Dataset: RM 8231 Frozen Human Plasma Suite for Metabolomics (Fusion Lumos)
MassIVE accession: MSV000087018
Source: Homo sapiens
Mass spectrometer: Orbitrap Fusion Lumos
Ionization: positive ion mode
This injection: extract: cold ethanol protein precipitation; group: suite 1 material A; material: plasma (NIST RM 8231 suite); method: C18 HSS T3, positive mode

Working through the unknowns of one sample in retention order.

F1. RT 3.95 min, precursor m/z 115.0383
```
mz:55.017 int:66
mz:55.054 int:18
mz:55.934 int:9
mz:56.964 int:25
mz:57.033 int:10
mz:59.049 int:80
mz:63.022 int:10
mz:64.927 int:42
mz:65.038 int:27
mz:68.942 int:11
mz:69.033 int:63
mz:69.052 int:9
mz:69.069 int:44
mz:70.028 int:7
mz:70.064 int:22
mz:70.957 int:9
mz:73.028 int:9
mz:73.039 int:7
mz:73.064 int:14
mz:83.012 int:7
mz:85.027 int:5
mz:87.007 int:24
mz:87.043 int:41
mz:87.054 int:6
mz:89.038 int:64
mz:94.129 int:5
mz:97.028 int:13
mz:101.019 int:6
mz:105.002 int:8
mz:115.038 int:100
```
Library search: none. No formula scored well. Precursor loses CO to 87.043, C2H4 to 87.007, CH2O2 to 69.033, C2H4O2 to 55.017. By mass alone: 97.028 C5H5O2+, 87.043 C4H7O2+, 87.007 C3H3O3+, 85.027 C4H5O2+, 83.012 C4H3O2+, 73.039 C2H5N2O+, 73.028 C3H5O2+, 70.028 C3H4NO+, 69.033 C4H5O+, 65.038 C5H5+, 63.022 C5H3+, 59.049 C3H7O+, 57.033 C3H5O+, 55.054 C4H7+, 55.017 C3H3O+.

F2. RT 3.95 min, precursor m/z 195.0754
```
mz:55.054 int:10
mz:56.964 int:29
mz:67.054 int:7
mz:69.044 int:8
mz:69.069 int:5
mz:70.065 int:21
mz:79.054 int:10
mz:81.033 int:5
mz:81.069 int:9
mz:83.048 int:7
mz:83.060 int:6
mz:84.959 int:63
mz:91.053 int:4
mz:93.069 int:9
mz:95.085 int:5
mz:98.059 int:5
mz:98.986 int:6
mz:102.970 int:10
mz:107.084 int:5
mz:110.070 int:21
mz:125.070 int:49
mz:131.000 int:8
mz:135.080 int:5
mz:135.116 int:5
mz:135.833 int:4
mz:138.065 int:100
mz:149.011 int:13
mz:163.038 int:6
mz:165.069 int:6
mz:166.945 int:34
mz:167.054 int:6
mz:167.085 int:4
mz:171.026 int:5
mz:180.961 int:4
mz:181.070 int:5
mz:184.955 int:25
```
Best ion formula, uncertain: C9H11N2O3+. Much of the strong signal is not assigned to this ion.

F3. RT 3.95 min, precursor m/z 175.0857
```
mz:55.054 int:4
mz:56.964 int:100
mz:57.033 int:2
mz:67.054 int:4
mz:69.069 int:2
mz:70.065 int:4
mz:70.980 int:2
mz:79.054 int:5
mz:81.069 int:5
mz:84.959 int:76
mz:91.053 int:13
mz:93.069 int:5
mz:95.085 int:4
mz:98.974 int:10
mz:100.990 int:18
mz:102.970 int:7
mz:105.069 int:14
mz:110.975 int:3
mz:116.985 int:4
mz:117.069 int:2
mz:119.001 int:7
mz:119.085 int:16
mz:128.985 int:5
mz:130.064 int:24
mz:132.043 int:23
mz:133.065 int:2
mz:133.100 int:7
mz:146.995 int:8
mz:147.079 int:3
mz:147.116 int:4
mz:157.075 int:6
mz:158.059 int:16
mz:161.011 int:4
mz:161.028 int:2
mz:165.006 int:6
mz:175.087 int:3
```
Best ion formula, uncertain: C10H11N2O+. Another ion of the same compound would help confirm this. Much of the strong signal is not assigned to this ion.

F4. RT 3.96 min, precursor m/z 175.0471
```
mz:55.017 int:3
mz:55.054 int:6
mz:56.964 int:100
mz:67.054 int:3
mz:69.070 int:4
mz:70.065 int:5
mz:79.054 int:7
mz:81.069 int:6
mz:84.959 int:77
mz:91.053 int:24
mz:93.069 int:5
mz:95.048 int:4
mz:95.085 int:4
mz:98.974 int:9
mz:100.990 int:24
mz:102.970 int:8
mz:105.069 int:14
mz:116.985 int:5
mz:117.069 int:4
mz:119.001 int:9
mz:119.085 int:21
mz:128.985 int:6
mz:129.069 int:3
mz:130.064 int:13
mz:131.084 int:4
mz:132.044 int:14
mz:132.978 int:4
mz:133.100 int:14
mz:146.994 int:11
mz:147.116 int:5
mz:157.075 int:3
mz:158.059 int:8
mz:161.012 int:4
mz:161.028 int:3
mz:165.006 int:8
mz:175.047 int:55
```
The ion is C7H8N2NaO2+. Another ion of the same compound would help confirm this. Much of the strong signal is not assigned to this ion.

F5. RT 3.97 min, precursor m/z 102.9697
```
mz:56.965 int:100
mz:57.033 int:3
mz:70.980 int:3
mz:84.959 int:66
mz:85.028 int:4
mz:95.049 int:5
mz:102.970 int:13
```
Likely calcium adduct ion: CaCH3O3+. Confidence 0.91.

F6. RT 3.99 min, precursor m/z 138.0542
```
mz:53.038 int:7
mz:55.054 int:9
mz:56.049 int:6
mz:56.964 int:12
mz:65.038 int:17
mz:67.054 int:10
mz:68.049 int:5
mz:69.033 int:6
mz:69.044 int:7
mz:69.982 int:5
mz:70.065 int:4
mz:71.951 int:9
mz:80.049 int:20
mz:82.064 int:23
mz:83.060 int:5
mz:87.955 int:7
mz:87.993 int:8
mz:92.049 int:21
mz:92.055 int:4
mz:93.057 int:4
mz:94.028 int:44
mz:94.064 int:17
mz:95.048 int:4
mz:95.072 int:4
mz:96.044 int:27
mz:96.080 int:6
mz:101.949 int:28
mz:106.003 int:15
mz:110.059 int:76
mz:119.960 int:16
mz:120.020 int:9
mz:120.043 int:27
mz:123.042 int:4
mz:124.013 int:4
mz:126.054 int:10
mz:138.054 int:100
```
Tentatively 1-(2-hydroxyethyl)pyrrole-2-carboxylic acid, O=C(O)c1cccn1CCO or a related isomer (C7H9NO3, [M+H-H2O]+). Confidence 0.51.
Possible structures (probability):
- 1-(2-hydroxyethyl)pyrrole-2-carboxylic acid, O=C(O)c1cccn1CCO as [M+H-H2O]+ 0.27
- 4,5-dihydro-1H-pyrano[3,4-b]pyrrol-7-one, O=C1OCCc2cc[nH]c21 as [M+H]+ 0.03
- other 0.70
Fragment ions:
- 53.038: C4H5+ (C3H3NO2 lost)
- 55.054: C4H7+ (C3HNO2 lost)
- 56.049: C3H6N+ (C4H2O2 lost)
- 65.038: C5H5+ (C2H3NO2 lost)
- 67.054: C5H7+ (C2HNO2 lost)
- 68.049: C4H6N+ (C3H2O2 lost)
- 69.033: C4H5O+ (C3H3NO lost)
- 80.049: C5H6N+ (C2H2O2 lost)
- 82.064: C5H8N+ (C2O2 lost)
- 92.049: C6H6N+ (CH2O2 lost)
- 94.028: C5H4NO+ (C2H4O lost)
- 94.064: C6H8N+ (CO2 lost)
- 95.048: C6H7O+ (HNCO lost)
- 96.044: C5H6NO+ (C2H2O lost)
- 110.059: C6H8NO+ (CO lost)
- 120.020: C7H4O2+•
- 120.043: C7H6NO+ (H2O lost)
- 138.054: C7H8NO2+ precursor

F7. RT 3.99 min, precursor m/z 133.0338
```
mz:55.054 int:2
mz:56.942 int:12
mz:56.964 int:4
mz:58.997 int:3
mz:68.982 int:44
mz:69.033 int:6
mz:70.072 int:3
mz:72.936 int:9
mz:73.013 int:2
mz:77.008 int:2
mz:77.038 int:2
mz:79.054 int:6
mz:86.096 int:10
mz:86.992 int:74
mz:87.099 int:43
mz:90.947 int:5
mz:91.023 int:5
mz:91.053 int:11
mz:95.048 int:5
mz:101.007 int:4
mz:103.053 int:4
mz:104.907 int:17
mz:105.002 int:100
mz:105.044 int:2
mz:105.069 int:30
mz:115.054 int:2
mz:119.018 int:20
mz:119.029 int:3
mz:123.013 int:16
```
Likely magnesium adduct ion: MgC3H9O4+. Confidence 0.97.

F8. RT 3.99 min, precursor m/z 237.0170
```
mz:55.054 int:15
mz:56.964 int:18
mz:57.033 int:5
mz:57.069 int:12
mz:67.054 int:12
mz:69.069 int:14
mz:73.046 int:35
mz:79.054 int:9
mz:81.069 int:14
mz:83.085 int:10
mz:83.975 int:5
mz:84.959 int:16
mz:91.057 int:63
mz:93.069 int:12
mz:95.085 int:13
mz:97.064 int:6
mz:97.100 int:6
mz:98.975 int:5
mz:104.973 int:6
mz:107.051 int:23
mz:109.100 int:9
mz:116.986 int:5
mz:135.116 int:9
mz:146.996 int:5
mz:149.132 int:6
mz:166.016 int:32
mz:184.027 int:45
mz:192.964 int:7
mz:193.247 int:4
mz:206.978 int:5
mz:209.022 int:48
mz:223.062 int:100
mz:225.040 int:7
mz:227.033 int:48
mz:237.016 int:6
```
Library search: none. No formula scored well. Precursor loses CO to 209.022. By mass alone: 97.064 C6H9O+, 81.069 C6H9+, 79.054 C6H7+, 69.069 C5H9+, 67.054 C5H7+, 57.069 C4H9+, 55.054 C4H7+.

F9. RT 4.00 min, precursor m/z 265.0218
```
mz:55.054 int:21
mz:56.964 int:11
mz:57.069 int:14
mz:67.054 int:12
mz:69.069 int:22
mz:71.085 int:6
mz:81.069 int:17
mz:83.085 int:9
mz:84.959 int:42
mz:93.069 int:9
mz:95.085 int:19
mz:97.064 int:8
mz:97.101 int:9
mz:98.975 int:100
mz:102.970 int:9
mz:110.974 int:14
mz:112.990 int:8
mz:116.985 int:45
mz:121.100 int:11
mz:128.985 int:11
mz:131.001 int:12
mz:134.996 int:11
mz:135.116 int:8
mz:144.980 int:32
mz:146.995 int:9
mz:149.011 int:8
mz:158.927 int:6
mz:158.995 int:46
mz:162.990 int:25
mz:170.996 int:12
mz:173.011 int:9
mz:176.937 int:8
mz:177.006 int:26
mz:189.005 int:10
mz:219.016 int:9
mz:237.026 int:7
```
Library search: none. No formula scored well. Precursor loses C6H12O6 to 84.959. By mass alone: 57.069 C4H9+, 55.054 C4H7+.

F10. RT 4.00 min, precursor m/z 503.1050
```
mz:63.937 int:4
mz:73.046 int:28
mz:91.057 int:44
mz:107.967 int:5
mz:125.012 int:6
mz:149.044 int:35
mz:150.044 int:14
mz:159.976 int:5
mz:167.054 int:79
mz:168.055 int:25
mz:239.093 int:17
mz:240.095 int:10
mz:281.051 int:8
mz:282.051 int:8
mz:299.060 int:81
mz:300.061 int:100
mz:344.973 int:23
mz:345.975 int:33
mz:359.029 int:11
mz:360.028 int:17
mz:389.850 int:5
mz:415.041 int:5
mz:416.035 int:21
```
Reads as siloxane background ion. Confidence 0.95.

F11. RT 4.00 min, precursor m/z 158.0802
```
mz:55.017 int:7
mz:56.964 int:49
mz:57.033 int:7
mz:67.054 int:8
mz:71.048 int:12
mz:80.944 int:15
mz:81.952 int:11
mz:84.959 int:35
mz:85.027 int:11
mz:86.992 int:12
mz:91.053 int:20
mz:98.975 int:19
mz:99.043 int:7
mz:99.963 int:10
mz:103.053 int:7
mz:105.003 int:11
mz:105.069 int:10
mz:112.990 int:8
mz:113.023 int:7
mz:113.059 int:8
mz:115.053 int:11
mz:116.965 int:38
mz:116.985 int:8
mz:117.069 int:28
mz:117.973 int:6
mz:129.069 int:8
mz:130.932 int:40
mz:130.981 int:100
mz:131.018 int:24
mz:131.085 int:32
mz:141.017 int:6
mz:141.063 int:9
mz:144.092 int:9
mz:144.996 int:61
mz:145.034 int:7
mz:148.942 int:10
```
The ion is C7H12NO3+. This scan alone may not settle the call. Much of the strong signal is not assigned to this ion.

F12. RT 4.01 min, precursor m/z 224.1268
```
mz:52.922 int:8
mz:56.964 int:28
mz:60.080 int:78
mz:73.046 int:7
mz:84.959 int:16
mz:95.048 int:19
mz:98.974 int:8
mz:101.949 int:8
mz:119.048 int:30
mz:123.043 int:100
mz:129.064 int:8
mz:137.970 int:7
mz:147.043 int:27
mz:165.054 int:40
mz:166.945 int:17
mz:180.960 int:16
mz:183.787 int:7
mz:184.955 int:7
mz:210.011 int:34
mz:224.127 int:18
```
The ion is C12H18NO3+. This scan alone may not settle the call. Confidence 0.94.
Possible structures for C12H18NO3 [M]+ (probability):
- tyrosine betaine, C[N+](C)(C)C(Cc1ccc(O)cc1)C(=O)O 0.08
- C[N+](C)(C)CC(OC(=O)O)c1ccccc1 (in silico) 0.04
- other 0.88
Fragment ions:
- 60.080: C3H10N+
- 95.048: C6H7O+
- 119.048: C8H7O+
- 123.043: C7H7O2+
- 147.043: C9H7O2+ (C3H11NO lost)
- 165.054: C9H9O3+ (C3H9N lost)
- 224.127: C12H18NO3+ precursor

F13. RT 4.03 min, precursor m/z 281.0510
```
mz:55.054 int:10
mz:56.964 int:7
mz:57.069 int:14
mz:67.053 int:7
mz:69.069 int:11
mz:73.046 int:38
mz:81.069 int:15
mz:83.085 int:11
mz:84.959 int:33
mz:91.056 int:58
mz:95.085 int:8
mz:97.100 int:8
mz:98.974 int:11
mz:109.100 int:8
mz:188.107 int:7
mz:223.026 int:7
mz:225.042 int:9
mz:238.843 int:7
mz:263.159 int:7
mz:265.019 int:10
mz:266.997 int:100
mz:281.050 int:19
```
Reads as siloxane background ion. Confidence 0.95.

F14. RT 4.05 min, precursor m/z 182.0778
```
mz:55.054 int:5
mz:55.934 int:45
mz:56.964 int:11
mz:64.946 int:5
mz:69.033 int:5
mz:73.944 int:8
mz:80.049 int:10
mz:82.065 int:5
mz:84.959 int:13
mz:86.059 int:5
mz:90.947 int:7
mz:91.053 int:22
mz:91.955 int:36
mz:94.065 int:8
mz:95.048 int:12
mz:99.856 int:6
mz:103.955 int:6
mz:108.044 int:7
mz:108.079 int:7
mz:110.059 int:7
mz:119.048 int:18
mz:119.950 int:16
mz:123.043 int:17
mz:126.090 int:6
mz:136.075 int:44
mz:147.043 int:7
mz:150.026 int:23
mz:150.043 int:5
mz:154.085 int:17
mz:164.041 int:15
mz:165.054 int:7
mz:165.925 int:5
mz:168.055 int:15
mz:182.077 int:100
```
The ion is C7H13NNaO3+. Another ion of the same compound would help confirm this.

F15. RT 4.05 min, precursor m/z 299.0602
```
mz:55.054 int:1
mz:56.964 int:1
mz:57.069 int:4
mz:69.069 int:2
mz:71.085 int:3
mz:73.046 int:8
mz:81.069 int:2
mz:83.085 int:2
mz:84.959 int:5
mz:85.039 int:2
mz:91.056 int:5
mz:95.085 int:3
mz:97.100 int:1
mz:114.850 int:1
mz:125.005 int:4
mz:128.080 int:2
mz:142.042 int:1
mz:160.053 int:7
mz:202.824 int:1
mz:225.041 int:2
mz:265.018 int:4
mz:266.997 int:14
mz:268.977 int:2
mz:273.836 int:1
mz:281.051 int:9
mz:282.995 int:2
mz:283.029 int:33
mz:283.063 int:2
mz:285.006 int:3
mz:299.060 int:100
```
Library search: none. No formula scored well. By mass alone: 95.085 C7H11+, 83.085 C6H11+, 81.069 C6H9+, 71.085 C5H11+, 69.069 C5H9+, 57.069 C4H9+.
